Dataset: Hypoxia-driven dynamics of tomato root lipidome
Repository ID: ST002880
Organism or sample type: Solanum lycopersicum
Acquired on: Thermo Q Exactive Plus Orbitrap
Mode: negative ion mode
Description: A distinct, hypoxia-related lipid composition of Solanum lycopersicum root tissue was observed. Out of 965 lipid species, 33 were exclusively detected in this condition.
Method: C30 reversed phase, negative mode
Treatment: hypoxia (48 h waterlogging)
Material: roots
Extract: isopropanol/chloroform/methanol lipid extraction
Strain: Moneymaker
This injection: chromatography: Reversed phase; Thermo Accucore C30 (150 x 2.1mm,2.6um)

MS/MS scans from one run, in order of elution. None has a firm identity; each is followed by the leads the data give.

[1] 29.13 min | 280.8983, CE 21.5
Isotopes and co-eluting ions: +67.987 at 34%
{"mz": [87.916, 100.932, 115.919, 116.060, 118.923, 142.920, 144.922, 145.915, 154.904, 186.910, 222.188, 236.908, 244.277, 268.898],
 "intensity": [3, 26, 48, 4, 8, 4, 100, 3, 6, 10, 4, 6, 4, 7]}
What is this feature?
Likely inorganic or metal-containing ion.

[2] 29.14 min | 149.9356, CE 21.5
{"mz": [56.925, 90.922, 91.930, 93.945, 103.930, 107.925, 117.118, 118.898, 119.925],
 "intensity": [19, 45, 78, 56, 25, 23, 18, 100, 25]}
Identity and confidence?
Likely inorganic or metal-containing ion.

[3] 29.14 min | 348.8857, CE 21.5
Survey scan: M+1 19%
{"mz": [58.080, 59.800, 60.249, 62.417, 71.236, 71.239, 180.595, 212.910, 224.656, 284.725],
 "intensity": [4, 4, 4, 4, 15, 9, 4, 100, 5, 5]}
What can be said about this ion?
Likely inorganic or metal-containing ion. A better scan would help confirm this.

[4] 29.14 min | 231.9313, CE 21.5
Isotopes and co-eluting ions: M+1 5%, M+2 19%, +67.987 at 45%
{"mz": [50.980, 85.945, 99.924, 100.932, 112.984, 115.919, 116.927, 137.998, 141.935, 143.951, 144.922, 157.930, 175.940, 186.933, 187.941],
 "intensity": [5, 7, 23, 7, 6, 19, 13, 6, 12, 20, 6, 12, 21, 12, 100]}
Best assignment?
Likely inorganic or metal-containing ion.

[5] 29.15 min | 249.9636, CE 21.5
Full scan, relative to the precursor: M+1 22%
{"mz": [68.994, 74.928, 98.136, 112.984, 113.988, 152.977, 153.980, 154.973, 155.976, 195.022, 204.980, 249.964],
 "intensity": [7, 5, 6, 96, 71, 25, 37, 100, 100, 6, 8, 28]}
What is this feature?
Likely inorganic or metal-containing ion.

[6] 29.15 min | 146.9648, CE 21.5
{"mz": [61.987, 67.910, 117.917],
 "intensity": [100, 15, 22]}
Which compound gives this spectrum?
Likely inorganic or metal-containing ion. A better scan would help confirm this.

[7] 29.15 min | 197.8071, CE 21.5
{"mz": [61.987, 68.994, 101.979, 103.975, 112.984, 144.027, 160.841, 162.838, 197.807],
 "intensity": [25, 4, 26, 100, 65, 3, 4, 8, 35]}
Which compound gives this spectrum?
Likely inorganic or metal-containing ion. The spectrum may be mixed.

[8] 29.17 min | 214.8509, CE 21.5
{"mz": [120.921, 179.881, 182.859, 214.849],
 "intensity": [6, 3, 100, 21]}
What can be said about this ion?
Likely inorganic or metal-containing ion. A better scan would help confirm this. The spectrum may be mixed.

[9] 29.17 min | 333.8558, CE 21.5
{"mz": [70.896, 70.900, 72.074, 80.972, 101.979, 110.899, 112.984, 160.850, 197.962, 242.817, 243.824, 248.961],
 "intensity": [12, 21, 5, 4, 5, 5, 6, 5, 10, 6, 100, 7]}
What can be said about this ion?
Likely inorganic or metal-containing ion. A better scan would help confirm this.

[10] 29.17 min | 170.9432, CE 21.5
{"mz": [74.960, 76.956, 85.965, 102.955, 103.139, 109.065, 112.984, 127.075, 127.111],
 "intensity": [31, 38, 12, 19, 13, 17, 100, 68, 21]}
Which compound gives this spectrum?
Likely inorganic or metal-containing ion. The spectrum may be mixed.

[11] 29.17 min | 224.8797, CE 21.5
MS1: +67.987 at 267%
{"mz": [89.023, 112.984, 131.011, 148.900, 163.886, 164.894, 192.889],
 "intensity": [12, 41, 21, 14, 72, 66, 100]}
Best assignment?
Likely inorganic or metal-containing ion.

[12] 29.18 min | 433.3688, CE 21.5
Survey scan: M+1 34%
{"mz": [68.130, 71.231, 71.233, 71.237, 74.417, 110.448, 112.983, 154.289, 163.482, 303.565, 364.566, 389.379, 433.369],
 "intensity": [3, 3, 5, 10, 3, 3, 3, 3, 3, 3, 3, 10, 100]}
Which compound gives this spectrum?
Tentative composition C28H49O3-. A better scan would help confirm this.

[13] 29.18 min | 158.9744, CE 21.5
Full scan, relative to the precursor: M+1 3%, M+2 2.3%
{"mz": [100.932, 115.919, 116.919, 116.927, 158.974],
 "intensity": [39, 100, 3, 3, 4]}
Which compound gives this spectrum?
Likely inorganic or metal-containing ion.

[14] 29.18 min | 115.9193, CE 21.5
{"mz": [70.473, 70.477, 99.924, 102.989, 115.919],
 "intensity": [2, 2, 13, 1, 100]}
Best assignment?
Likely inorganic or metal-containing ion. A better scan would help confirm this.

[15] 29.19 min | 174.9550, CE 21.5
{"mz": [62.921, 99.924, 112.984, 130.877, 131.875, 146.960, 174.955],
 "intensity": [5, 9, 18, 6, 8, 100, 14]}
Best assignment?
Likely inorganic or metal-containing ion. A better scan would help confirm this. The spectrum may be mixed.

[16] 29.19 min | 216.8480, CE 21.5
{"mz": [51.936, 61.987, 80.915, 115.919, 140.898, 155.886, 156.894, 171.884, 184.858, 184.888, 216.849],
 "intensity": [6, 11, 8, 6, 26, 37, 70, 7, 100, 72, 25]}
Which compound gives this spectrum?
Likely inorganic or metal-containing ion. The spectrum may be mixed.
